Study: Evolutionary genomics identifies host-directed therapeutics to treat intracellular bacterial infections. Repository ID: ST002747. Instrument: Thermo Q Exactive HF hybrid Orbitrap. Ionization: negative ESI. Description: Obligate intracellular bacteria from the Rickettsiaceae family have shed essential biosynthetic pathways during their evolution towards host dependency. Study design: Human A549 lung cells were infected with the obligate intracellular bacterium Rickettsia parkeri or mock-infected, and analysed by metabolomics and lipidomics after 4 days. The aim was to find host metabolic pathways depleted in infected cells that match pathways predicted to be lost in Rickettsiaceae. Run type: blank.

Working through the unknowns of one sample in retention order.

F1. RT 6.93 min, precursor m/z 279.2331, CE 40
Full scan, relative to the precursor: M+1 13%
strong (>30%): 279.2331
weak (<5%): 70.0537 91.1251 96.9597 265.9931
Best ion formula, uncertain: C18H31O2-. A better scan would help confirm this.

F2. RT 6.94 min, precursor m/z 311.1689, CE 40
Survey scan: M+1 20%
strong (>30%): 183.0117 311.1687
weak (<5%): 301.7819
Ion C17H27O3S-, likely [M-H]- of C17H28O3S; structure open. Likely class: Benzene and substituted derivatives. A better scan would help confirm this. (p = 0.93).
Peak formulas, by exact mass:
311.1687 C17H27O3S- (precursor)
183.0117 C8H7O3S-
Candidates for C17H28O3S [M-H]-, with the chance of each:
4-undecan-3-ylbenzenesulfonic acid, CCCCCCCCC(CC)c1ccc(S(=O)(=O)O)cc1 (0.12)
4-undecan-6-ylbenzenesulfonic acid, CCCCCC(CCCCC)c1ccc(S(=O)(=O)O)cc1 (0.10)
C11-LAS, CCCCCCC(CCCC)c1ccc(S(=O)(=O)O)cc1 (0.06)
4-undecan-2-ylbenzenesulfonic acid, CCCCCCCCCC(C)c1ccc(S(=O)(=O)O)cc1 (0.06)
other (0.66)

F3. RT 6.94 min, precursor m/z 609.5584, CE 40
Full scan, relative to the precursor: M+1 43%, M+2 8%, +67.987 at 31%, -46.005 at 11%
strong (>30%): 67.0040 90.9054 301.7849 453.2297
Best ion formula, uncertain: C37H73N2O4-. A better scan would help confirm this. Much of the strong signal is not assigned to this ion.

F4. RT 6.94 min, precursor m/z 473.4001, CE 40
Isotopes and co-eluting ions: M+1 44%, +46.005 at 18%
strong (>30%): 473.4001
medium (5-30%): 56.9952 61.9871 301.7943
Best ion formula, uncertain: C31H53O3-.

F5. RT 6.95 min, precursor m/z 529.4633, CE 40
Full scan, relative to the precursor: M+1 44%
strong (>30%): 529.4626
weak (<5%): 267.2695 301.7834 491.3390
Best ion formula, uncertain: C35H61O3-. A better scan would help confirm this.

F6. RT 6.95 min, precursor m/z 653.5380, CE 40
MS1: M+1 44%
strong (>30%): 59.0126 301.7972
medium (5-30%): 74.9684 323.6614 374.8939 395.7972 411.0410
Reads as inorganic or metal-containing ion. (p = 0.65)

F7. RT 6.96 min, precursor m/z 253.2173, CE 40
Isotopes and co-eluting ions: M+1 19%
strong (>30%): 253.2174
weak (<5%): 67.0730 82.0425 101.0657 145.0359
Best ion formula, uncertain: C16H29O2-. A better scan would help confirm this.

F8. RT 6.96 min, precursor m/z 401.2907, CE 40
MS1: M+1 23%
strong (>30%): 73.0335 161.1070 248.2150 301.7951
Best ion formula, uncertain: C22H41O6-. Much of the strong signal is not assigned to this ion.

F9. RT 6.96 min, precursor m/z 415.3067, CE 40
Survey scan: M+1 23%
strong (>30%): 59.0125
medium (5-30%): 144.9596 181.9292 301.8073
Best ion formula, uncertain: C23H43O6-.

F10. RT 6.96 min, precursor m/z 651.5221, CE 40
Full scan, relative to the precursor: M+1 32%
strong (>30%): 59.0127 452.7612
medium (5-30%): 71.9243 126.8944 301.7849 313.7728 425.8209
Reads as inorganic or metal-containing ion. (p = 0.65)

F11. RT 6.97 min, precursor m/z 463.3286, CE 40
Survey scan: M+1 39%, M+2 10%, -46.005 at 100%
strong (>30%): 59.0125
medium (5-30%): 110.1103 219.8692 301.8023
Best ion formula, uncertain: C24H47O8-. A better scan would help confirm this.

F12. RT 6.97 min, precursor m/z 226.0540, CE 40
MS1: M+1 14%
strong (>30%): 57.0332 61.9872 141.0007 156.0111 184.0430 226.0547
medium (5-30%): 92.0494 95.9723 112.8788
Ion formula C10H12NO3S-; adduct and structure open. A better scan would help confirm this.

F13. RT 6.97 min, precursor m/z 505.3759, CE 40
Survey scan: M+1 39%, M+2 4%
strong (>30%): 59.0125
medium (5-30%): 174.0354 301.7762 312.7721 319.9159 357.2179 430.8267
Ranked ion formulas (unconfirmed): C28H49N4O4-, score 0.16.

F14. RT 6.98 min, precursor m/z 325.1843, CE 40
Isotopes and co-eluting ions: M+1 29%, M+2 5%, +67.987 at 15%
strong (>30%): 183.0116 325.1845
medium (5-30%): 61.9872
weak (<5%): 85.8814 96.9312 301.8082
Best ion formula, uncertain: C18H29O3S-. Likely class: Benzene and substituted derivatives. (p = 0.89).
Peak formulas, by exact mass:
325.1845 C18H29O3S- (precursor)
183.0116 C8H7O3S-

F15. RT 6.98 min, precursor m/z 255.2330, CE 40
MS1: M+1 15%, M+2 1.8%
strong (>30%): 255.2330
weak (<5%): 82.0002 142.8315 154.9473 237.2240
Best ion formula, uncertain: C16H31O2-.

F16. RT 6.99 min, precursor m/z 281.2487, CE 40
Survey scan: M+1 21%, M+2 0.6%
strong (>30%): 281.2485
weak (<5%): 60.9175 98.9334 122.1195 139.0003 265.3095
Best ion formula, uncertain: C18H33O2-.

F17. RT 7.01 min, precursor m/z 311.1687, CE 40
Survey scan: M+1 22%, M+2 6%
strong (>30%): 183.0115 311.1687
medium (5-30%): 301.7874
Ion C17H27O3S-, likely [M-H]- of C17H28O3S; structure open. Likely class: Benzene and substituted derivatives. A better scan would help confirm this. (p = 0.93).
Peak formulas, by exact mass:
311.1687 C17H27O3S- (precursor)
183.0115 C8H7O3S-
Candidates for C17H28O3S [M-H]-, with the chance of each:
4-undecan-3-ylbenzenesulfonic acid, CCCCCCCCC(CC)c1ccc(S(=O)(=O)O)cc1 (0.12)
4-undecan-6-ylbenzenesulfonic acid, CCCCCC(CCCCC)c1ccc(S(=O)(=O)O)cc1 (0.10)
C11-LAS, CCCCCCC(CCCC)c1ccc(S(=O)(=O)O)cc1 (0.06)
4-undecan-2-ylbenzenesulfonic acid, CCCCCCCCCC(C)c1ccc(S(=O)(=O)O)cc1 (0.06)
other (0.66)

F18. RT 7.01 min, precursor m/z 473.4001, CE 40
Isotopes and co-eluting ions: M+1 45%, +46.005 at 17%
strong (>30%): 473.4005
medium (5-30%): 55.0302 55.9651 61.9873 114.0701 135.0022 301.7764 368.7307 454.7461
Best ion formula, uncertain: C31H53O3-. A better scan would help confirm this.

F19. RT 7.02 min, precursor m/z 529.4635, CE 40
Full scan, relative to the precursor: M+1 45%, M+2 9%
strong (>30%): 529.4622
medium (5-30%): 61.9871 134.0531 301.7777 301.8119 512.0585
Best ion formula, uncertain: C35H61O3-. A better scan would help confirm this.

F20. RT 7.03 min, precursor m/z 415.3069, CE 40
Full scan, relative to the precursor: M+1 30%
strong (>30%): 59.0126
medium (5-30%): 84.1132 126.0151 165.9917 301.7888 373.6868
Best ion formula, uncertain: C23H43O6-. A better scan would help confirm this.

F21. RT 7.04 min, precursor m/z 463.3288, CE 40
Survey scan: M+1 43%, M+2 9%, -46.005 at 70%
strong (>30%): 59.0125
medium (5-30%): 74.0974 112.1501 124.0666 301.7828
Best ion formula, uncertain: C24H47O8-. A better scan would help confirm this.

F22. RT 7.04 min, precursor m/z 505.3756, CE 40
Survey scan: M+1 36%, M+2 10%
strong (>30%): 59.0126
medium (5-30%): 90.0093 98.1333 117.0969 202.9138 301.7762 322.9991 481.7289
Ranked ion formulas (unconfirmed): C28H49N4O4-, score 0.19.

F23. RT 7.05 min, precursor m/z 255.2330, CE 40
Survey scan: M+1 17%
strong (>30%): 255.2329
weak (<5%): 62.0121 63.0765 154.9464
Best ion formula, uncertain: C16H31O2-.

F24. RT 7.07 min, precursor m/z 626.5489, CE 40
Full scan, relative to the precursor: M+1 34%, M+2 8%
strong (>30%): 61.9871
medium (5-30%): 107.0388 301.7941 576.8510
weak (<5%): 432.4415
Reads as inorganic or metal-containing ion. (p = 0.65)

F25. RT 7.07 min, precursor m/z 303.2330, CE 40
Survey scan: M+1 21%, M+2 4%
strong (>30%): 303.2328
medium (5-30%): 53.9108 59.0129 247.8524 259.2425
Ion C20H31O2-, likely [M-H]- of C20H32O2; structure open. Likely class: Fatty Acyls. (p = 0.89).
Peak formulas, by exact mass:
303.2328 C20H31O2- (precursor)
259.2425 C19H31-
59.0129 C2H3O2-

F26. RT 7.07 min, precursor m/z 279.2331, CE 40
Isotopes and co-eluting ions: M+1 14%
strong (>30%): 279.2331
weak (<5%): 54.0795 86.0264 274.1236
Best ion formula, uncertain: C18H31O2-.

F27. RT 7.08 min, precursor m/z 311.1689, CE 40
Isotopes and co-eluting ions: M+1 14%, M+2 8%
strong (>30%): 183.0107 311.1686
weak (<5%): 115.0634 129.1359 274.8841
Best ion formula, uncertain: C17H27O3S-.

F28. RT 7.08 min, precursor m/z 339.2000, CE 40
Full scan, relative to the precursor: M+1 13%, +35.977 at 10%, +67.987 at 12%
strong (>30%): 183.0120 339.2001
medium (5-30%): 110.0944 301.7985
Best ion formula, uncertain: C19H31O3S-. (p = 0.62).
Peak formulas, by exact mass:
339.2001 C19H31O3S- (precursor)
183.0120 C8H7O3S-
Candidates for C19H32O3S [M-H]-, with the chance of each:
4-tridecan-3-ylbenzenesulfonic acid, CCCCCCCCCCC(CC)c1ccc(S(=O)(=O)O)cc1 (0.09)
4-(5-methyldodecan-3-yl)benzenesulfonic acid, CCCCCCCC(C)CC(CC)c1ccc(S(=O)(=O)O)cc1 (0.04)
other (0.87)

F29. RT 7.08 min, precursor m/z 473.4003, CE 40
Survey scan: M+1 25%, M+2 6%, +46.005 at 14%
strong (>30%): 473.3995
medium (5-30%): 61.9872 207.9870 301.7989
Best ion formula, uncertain: C31H53O3-. A better scan would help confirm this.

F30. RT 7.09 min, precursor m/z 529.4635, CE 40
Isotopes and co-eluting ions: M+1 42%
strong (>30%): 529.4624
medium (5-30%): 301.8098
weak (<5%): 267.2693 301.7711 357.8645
Best ion formula, uncertain: C35H61O3-. A better scan would help confirm this.

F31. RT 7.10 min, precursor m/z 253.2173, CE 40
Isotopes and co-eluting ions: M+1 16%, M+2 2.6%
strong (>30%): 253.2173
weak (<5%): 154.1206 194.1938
Best ion formula, uncertain: C16H29O2-. A better scan would help confirm this.

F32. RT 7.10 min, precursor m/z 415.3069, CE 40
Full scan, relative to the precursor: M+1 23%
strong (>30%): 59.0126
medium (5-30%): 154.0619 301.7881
Best ion formula, uncertain: C23H43O6-.

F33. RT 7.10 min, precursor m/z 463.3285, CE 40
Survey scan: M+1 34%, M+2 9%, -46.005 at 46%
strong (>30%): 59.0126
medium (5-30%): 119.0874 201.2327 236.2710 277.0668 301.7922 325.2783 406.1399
Best ion formula, uncertain: C24H47O8-. A better scan would help confirm this.

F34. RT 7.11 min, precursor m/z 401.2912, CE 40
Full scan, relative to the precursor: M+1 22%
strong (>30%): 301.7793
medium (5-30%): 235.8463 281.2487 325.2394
Best ion formula, uncertain: C22H41O6-. Much of the strong signal is not assigned to this ion.
